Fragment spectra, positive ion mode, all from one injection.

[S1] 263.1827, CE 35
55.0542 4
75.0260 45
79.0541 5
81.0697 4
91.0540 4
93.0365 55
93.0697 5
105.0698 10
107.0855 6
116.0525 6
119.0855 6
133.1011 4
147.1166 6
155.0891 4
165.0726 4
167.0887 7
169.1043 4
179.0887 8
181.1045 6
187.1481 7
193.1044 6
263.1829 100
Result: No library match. No formula scored well. Fragments with one fitting formula: 147.1166 C11H15+, 133.1011 C10H13+, 119.0855 C9H11+, 107.0855 C8H11+, 105.0698 C8H9+, 93.0697 C7H9+, 91.0540 C7H7+, 81.0697 C6H9+, 79.0541 C6H7+, 55.0542 C4H7+. Observed at 475 s.

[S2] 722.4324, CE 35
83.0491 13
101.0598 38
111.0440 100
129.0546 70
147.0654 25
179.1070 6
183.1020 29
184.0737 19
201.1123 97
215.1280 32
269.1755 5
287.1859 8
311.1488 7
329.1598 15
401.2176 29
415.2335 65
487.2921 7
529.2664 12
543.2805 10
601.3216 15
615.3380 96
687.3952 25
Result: Ion formula probably C35H64NO14+. Observed at 486 s.
Assigned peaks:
m/z 687.3952 C35H59O13+ loss of H2O + NH3
m/z 415.2335 C21H35O8+
m/z 401.2176 C20H33O8+
m/z 329.1598 C16H25O7+
m/z 311.1488 C16H23O6+
m/z 287.1859 C15H27O5+
m/z 269.1755 C15H25O4+
m/z 215.1280 C11H19O4+
m/z 201.1123 C10H17O4+
m/z 184.0737 C9H12O4+•
m/z 183.1020 C10H15O3+
m/z 179.1070 C11H15O2+
m/z 147.0654 C6H11O4+
m/z 129.0546 C6H9O3+
m/z 111.0440 C6H7O2+
m/z 101.0598 C5H9O2+
m/z 83.0491 C5H7O+

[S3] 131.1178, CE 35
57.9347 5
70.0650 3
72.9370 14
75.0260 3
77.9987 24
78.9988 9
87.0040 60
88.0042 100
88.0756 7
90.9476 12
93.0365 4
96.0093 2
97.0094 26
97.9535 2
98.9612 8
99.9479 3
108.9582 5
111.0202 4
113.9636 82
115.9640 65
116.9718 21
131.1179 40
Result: Ion formula probably C6H15N2O+. May be an in-source fragment. Some main peaks are unassigned, so the spectrum may be mixed. Observed at 483 s.

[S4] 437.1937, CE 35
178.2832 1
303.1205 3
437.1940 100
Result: Ion formula C24H30NaO6+; adduct and structure open. A better scan would help confirm this. Observed at 488 s.
Assigned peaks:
m/z 437.1940 C24H30NaO6+ precursor
m/z 303.1205 C15H20NaO5+ loss of C9H10O
Structure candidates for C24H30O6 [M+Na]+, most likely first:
Dimethyldibenzylidene sorbitol, Cc1ccc(C2OC3COC(c4ccc(C)c(C)c4)OC3C(C(O)CO)O2)cc1C: 19%
CCc1ccc(C2OC3COC(c4ccc(CC)cc4)OC3C(C(O)CO)O2)cc1: 11%
other: 70%

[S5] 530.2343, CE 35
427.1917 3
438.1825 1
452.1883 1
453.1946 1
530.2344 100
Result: Ion formula probably C36H28N5+. Observed at 478 s.
Assigned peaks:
m/z 530.2344 C36H28N5+ precursor
m/z 453.1946 C30H23N5+•
m/z 452.1883 C30H22N5+ loss of C6H6
m/z 438.1825 C30H22N4+•
m/z 427.1917 C29H23N4+ loss of C7H5N
Structure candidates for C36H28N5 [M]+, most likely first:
2-N,3-N,7-N,5-tetraphenylphenazin-5-ium-2,3,7-triamine, c1ccc(Nc2ccc3nc4cc(Nc5ccccc5)c(Nc5ccccc5)cc4[n+](-c4ccccc4)c3c2)cc1: 62%
other: 38%

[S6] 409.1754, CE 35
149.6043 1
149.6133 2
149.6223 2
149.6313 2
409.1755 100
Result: Ion formula probably C21H26N2NaO5+. This ion alone may not settle the call. Observed at 484 s.

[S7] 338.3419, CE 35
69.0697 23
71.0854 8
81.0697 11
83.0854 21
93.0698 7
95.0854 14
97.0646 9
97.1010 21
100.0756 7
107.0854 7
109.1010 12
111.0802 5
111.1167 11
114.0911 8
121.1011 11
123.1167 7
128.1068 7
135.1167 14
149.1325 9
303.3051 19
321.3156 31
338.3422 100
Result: Ion C22H44NO+, likely [M+H]+ of C22H43NO; structure open. Observed at 482 s.
Assigned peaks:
m/z 338.3422 C22H44NO+ precursor
m/z 321.3156 C22H41O+ loss of NH3
m/z 303.3051 C22H39+ loss of H2O + NH3
m/z 149.1325 C11H17+ loss of C11H27NO
m/z 135.1167 C10H15+
m/z 128.1068 C7H14NO+
m/z 123.1167 C9H15+
m/z 121.1011 C9H13+
m/z 114.0911 C6H12NO+
m/z 111.1167 C8H15+
m/z 111.0802 C7H11O+
m/z 109.1010 C8H13+
m/z 107.0854 C8H11+
m/z 100.0756 C5H10NO+
m/z 97.1010 C7H13+
m/z 97.0646 C6H9O+
m/z 95.0854 C7H11+
m/z 93.0698 C7H9+
m/z 83.0854 C6H11+
m/z 81.0697 C6H9+
m/z 71.0854 C5H11+
m/z 69.0697 C5H9+

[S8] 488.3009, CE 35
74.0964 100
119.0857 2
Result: Ion formula probably C28H42NO6+. Observed at 486 s.
Assigned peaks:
m/z 74.0964 C4H12N+

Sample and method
Species: Homo sapiens
Mass spectrometer: Thermo Orbitrap Fusion Lumos Tribrid
Material: pre-infusion CD19 CAR-T cells
Clinical group: leukemia
Method: reversed-phase positive mode
Sample: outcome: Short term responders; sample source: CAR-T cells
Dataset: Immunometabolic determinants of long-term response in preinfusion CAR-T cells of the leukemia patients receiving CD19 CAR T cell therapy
